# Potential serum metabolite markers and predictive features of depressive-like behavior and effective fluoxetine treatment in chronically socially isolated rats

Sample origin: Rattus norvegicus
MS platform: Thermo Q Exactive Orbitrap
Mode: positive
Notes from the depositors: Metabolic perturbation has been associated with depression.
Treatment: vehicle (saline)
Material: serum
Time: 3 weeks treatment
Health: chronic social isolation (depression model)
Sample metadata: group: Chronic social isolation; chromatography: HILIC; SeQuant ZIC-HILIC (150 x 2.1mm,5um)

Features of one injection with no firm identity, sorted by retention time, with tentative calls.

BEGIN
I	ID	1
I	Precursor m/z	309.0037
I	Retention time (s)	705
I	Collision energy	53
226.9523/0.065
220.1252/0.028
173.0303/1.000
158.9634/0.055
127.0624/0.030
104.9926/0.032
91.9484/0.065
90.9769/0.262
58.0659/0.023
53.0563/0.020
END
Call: Formula candidates: C6H14O10PS+, score 0.10.

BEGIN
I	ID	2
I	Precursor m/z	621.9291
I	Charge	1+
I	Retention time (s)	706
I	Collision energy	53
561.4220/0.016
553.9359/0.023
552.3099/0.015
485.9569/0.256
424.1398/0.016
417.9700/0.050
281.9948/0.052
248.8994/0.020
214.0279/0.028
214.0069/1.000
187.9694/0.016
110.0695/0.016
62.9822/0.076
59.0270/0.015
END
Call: Reads as salt cluster ion (C11H13NO16Na9+).

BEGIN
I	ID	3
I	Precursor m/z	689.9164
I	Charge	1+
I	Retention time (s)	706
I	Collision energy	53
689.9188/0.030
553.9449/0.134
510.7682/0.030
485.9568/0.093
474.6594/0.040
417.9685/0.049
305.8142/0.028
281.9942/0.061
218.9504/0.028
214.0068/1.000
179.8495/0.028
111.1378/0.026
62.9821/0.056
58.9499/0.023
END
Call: Reads as salt cluster ion (C12H14NO18Na10+).
